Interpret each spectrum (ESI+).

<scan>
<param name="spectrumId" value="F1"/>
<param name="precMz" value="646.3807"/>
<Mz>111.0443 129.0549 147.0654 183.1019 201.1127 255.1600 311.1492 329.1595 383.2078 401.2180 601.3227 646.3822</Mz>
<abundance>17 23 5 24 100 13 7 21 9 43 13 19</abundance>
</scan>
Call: Best ion formula, uncertain: C32H56NO12+. Estimated probability 0.65. tR 8.8 min.
Ranked candidates for C32H52O12 [M+NH4]+: O=C1CCCCCCC(=O)OCCCCOC(=O)CCCCC(=O)OCCCCOC(=O)CCCCC(=O)OCCCCO1 (in silico), p=10%; not listed, p=90%
Fragment ions: 111.0443 C6H7O2+; 129.0549 C6H9O3+; 147.0654 C6H11O4+; 183.1019 C10H15O3+; 201.1127 C10H17O4+; 255.1600 C14H23O4+; 311.1492 C16H23O6+; 329.1595 C16H25O7+; 383.2078 C20H31O7+; 401.2180 C20H33O8+; 601.3227 C30H49O12+ (C2H7N lost); 646.3822 precursor

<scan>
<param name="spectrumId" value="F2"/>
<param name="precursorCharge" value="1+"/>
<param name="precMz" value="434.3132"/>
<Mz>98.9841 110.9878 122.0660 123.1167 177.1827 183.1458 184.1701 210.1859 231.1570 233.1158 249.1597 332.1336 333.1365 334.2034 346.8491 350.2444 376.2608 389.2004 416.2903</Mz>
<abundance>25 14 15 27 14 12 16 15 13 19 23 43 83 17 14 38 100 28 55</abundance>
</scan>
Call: Best ion formula, uncertain: C23H40N5O3+. This ion alone may not settle the call. tR 8.9 min.

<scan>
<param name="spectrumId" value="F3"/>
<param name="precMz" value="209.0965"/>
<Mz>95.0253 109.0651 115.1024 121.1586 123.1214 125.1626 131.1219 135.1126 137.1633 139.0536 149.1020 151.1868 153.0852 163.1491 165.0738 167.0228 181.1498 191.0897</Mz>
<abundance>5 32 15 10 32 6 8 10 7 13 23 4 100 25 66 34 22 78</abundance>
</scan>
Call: Composition C15H13O+; not identified further. A better scan would help confirm this. Much of the strong signal is not assigned to this ion. tR 9.2 min.

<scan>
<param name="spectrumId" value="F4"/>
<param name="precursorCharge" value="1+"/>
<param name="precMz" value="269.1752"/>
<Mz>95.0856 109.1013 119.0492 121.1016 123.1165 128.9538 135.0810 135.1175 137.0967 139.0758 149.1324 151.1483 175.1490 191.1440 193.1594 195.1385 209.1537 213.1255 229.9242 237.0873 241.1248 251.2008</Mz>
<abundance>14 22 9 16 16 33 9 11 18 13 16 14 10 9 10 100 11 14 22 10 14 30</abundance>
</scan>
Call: Ion C15H25O4+, likely [M+H]+ of C15H24O4; structure open. Estimated probability 0.85. tR 9.2 min.
Fragment ions: 95.0856 C7H11+; 109.1013 C8H13+; 119.0492 C8H7O+; 121.1016 C9H13+; 123.1165 C9H15+; 135.0810 C9H11O+; 135.1175 C10H15+; 137.0967 C9H13O+; 139.0758 C8H11O2+; 149.1324 C11H17+; 151.1483 C11H19+; 175.1490 C13H19+ (C2H6O4 lost); 191.1440 C13H19O+ (C2H6O3 lost); 193.1594 C13H21O+ (C2H4O3 lost); 195.1385 C12H19O2+ (C3H6O2 lost); 209.1537 C13H21O2+ (C2H4O2 lost)

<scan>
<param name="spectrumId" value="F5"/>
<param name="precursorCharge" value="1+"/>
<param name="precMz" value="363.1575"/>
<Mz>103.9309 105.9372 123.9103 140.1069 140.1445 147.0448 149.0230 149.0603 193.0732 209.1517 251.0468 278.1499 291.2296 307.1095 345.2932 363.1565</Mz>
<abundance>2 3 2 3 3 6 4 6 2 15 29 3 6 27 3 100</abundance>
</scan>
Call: Best ion formula, uncertain: C21H24NaO4+. This ion alone may not settle the call. tR 9.3 min.

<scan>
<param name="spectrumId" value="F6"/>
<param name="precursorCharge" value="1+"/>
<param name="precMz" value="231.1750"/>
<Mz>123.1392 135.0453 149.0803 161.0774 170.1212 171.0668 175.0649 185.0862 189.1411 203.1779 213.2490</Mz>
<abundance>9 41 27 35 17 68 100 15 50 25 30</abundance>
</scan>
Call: Composition C16H23O+; not identified further. A better scan would help confirm this. Much of the strong signal is not assigned to this ion. tR 9.3 min.

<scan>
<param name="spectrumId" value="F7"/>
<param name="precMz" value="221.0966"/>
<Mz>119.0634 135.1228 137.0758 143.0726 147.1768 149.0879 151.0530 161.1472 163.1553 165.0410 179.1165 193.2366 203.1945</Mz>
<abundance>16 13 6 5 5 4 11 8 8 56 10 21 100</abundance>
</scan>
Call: Composition C16H13O+; not identified further. A better scan would help confirm this. Much of the strong signal is not assigned to this ion. tR 9.4 min.

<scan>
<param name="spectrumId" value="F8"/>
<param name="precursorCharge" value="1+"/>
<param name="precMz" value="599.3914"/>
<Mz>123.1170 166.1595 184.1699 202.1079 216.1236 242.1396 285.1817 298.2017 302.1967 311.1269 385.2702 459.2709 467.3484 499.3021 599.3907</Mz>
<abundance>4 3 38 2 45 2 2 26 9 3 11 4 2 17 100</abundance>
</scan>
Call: Candidate ion formulas, none certain: C31H55N2O9+, score 0.53. If C31H55N2O9+: fragment formulas: 499.3021 C25H43N2O8+, 467.3484 C26H47N2O5+, 459.2709 C22H39N2O8+, 385.2702 C20H37N2O5+, 311.1269 C19H19O4+, 302.1967 C15H28NO5+, 298.2017 C16H28NO4+, 285.1817 C14H25N2O4+, 242.1396 C12H20NO4+, 216.1236 C10H18NO4+, 202.1079 C9H16NO4+, 184.1699 C11H22NO+, 166.1595 C11H20N+, 123.1170 C9H15+. tR 9.5 min.

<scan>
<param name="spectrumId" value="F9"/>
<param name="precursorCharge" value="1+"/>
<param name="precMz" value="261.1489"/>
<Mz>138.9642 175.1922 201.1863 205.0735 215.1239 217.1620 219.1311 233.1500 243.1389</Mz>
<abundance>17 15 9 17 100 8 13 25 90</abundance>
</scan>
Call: Best ion formula, uncertain: C16H21O3+. Much of the strong signal is not assigned to this ion. tR 9.5 min.

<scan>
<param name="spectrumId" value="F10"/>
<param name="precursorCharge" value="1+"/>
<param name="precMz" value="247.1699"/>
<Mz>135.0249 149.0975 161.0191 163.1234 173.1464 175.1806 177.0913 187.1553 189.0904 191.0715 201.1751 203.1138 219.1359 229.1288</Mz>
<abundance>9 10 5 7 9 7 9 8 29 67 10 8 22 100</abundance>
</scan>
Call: Composition C16H23O2+; not identified further. A better scan would help confirm this. Much of the strong signal is not assigned to this ion. tR 9.6 min.

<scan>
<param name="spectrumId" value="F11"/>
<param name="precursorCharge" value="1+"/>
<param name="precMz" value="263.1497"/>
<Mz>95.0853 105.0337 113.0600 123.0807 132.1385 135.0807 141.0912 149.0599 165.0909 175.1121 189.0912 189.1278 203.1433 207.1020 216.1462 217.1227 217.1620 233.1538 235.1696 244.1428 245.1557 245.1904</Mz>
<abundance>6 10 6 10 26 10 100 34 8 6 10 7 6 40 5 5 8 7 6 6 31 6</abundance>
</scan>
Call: Ion C12H23O6+, likely [M+H]+ of C12H22O6; structure open. This ion alone may not settle the call. Estimated probability 0.74. tR 9.6 min.
Fragment ions: 95.0853 C7H11+; 105.0337 C7H5O+; 113.0600 C6H9O2+; 123.0807 C8H11O+; 135.0807 C9H11O+; 141.0912 C8H13O2+; 149.0599 C9H9O2+; 165.0909 C10H13O2+ (C2H10O4 lost)

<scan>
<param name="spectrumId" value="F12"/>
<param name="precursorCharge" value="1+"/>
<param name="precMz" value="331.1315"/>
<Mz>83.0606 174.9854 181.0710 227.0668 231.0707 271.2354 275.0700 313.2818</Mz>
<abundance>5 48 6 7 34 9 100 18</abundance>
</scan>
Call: Mass differences fit C4H8 to 275.0700. By mass alone: 83.0606 C4H7N2+. tR 9.8 min.

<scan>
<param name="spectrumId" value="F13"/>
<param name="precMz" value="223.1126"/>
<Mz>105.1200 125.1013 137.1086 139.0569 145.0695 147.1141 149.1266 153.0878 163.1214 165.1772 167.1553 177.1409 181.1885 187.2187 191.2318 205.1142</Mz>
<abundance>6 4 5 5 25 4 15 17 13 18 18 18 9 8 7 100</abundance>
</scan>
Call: Composition C16H15O+; not identified further. A better scan would help confirm this. Much of the strong signal is not assigned to this ion. tR 9.8 min.

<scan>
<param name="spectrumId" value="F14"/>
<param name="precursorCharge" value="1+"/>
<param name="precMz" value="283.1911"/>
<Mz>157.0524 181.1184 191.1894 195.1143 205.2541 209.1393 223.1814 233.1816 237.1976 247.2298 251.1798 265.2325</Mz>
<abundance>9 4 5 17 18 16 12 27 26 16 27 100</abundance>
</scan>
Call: Best ion formula, uncertain: C16H27O4+. A better scan would help confirm this. Much of the strong signal is not assigned to this ion. tR 9.9 min.

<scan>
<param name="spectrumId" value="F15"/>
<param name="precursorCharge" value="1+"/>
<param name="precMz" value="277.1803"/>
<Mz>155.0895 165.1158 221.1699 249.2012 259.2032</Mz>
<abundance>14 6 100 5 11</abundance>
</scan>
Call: Composition C17H25O3+; not identified further. A better scan would help confirm this. Much of the strong signal is not assigned to this ion. tR 10.0 min.

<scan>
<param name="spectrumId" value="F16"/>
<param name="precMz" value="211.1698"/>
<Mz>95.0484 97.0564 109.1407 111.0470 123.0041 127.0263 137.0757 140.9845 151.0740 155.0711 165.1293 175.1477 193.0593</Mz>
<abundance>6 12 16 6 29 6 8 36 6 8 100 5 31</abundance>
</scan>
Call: Composition C13H23O2+; not identified further. A better scan would help confirm this. Much of the strong signal is not assigned to this ion. tR 10.2 min.

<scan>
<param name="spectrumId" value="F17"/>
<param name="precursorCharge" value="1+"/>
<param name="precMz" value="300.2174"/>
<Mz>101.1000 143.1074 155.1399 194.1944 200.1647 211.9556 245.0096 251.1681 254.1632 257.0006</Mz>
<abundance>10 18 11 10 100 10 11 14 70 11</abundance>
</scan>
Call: Ion C16H30NO4+, likely [M+H]+ of C16H29NO4; structure open. tR 10.2 min.

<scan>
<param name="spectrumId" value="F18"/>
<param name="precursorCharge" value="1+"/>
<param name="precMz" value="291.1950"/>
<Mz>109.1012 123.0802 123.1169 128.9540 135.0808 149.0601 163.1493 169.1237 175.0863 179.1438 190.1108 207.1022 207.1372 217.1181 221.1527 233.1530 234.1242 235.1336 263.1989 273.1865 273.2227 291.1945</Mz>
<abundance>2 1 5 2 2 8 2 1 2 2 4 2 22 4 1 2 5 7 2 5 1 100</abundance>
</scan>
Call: Mass differences fit C4H8 to 235.1336. By mass alone: 135.0808 C9H11O+, 123.1169 C9H15+, 109.1012 C8H13+. tR 10.3 min.

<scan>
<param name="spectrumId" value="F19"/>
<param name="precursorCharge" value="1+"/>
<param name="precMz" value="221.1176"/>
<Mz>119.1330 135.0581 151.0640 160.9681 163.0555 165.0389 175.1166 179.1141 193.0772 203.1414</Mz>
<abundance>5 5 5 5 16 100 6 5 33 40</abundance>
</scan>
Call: Composition C13H17O3+; not identified further. A better scan would help confirm this. Much of the strong signal is not assigned to this ion. tR 10.4 min.

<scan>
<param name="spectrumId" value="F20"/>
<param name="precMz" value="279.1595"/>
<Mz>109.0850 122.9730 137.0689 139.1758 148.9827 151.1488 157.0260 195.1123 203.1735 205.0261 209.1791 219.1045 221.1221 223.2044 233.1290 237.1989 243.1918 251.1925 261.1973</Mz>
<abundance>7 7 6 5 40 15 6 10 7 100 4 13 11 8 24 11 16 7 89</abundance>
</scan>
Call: Best ion formula, uncertain: C16H23O4+. Much of the strong signal is not assigned to this ion. tR 10.4 min.

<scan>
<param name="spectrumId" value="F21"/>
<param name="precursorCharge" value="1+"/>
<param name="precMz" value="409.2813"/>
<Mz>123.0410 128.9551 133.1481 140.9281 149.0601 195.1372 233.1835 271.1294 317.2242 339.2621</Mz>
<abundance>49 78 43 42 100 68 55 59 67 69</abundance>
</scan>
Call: Best ion formula, uncertain: C21H37N4O4+. This ion alone may not settle the call. tR 10.4 min.

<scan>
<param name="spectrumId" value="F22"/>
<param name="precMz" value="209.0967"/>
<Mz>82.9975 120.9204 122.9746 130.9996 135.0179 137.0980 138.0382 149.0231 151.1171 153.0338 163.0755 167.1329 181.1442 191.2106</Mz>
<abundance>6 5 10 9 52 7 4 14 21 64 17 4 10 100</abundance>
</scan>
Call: Composition C15H13O+; not identified further. A better scan would help confirm this. Much of the strong signal is not assigned to this ion. tR 10.7 min.

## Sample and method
Organism: Homo sapiens
Acquired on: LTQ Orbitrap Velos
Material: primary lung fibroblasts
Treatment: icMERS-CoV infection
Time: 48 h
Method: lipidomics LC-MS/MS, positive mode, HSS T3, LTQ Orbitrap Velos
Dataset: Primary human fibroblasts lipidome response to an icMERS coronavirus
